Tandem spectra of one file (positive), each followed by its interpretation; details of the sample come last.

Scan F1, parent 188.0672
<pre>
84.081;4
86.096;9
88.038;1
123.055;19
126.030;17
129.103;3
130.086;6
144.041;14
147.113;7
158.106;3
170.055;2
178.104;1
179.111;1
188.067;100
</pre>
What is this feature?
Composition C6H10N3O4+; not identified further. tR 65 s.

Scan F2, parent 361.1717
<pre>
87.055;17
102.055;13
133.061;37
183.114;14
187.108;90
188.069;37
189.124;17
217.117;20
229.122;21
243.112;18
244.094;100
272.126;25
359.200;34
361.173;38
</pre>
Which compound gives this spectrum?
Tentative composition C14H25N4O7+. tR 67 s.
Structure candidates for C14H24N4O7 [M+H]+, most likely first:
- Val-Glu-Asn, CC(C)C(N)C(=O)NC(CCC(=O)O)C(=O)NC(CC(N)=O)C(=O)O: 0.09
- CCC(NC(N)=O)C(=O)NC(CC(=O)O)C(=O)NC(C(=O)O)C(C)C (in silico): 0.04
- not listed: 0.87
Peak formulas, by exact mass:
- 87.055: C3H7N2O+
- 102.055: C4H8NO2+
- 133.061: C4H9N2O3+
- 183.114: C9H15N2O2+
- 187.108: C8H15N2O3+
- 189.124: C8H17N2O3+
- 217.117: C9H17N2O4+
- 244.094: C9H14N3O5+
- 272.126: C11H18N3O5+ (C3H7NO2 lost)
- 361.173: C14H25N4O7+ precursor

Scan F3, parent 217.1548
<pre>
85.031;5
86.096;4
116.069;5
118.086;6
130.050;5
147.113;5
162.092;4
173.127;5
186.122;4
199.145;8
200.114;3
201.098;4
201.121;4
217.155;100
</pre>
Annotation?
Tentative composition C10H21N2O3+. tR 71 s.

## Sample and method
Organism: Mus musculus
MS platform: maXis
Preparation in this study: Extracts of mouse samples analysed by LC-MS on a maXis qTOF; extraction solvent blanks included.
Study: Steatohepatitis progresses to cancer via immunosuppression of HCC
